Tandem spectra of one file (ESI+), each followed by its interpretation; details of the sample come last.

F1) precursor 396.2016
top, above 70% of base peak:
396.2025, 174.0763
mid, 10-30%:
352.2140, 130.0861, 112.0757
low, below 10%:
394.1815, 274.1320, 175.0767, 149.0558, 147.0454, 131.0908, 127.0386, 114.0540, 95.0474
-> Ion formula probably C20H30NO7+. tR 119 s.

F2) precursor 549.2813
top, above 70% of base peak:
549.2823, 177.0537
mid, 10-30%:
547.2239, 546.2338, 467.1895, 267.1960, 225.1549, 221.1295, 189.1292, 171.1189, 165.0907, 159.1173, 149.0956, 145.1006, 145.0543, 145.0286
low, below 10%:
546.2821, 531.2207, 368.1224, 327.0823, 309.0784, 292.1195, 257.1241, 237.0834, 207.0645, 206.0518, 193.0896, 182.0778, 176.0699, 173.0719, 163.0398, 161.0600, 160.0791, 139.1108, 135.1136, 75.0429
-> By mass alone: 149.0956 C10H13O+, 145.1006 C11H13+. No confident formula. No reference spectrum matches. tR 135 s.

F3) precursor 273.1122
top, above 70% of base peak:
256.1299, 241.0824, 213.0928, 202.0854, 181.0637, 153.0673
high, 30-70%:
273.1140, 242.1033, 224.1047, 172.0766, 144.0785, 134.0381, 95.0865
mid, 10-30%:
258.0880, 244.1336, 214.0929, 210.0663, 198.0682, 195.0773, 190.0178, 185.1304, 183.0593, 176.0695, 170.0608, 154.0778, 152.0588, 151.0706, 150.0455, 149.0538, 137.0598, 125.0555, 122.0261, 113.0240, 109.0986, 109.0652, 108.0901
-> By mass alone: 137.0598 C8H9O2+, 109.0652 C7H9O+. No confident formula. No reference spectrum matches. tR 134 s.

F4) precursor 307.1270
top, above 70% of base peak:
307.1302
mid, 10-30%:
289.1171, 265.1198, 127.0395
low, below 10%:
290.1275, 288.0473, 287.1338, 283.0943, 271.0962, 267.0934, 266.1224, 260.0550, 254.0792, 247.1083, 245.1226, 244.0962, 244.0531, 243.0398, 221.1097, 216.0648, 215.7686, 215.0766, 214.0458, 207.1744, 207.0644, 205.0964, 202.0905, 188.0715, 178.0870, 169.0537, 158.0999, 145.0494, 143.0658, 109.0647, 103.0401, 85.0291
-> By mass alone: 109.0647 C7H9O+. No confident formula. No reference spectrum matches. tR 115 s.

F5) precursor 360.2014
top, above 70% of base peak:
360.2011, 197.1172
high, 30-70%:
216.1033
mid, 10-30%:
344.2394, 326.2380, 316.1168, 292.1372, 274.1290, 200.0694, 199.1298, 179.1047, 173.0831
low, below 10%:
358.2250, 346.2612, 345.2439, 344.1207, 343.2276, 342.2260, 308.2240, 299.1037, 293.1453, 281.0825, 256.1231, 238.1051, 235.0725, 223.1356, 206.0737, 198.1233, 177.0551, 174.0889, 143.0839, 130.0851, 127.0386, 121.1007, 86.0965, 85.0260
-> Mass differences fit C5H8 to 292.1372. By mass alone: 127.0386 C6H7O3+, 121.1007 C9H13+, 86.0965 C5H12N+. No confident formula. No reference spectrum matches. tR 99 s.

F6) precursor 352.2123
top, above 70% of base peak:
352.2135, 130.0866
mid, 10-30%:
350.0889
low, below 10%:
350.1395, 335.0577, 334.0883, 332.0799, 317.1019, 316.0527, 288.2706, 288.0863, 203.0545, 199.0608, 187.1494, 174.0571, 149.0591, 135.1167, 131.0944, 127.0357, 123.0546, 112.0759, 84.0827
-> By mass alone: 130.0866 C6H12NO2+, 112.0759 C6H10NO+. Candidate ion formulas, none certain: C19H30NO5+ (score 0.34, explains 36%). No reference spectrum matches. tR 136 s.

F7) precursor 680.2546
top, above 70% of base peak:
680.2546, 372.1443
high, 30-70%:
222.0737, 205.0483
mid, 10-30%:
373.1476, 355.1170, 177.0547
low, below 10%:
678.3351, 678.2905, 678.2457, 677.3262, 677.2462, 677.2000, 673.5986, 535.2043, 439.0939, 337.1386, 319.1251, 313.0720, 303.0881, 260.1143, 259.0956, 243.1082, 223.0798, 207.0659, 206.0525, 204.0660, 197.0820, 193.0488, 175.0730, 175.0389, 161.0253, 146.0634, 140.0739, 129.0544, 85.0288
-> Ion formula probably C32H42NO15+. tR 140 s.

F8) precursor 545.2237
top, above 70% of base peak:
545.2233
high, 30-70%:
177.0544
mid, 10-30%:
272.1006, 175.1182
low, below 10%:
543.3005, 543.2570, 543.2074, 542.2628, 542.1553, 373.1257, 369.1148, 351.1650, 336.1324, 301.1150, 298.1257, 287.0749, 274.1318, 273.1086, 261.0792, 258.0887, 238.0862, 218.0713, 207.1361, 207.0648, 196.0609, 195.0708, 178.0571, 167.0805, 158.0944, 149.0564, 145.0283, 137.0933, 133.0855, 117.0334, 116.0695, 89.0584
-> By mass alone: 133.0855 C6H13O3+, 116.0695 C5H10NO2+. No confident formula. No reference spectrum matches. tR 100 s.

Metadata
Species: Citrus sinensis
Mass spectrometer: maXis 4G
Preparation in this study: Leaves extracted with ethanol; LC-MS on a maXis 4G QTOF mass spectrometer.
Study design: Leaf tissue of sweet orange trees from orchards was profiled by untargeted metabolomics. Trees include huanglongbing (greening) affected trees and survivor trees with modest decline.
Method: maXis 4G LC-MS
Extract: ethanol
Material: leaf
Title: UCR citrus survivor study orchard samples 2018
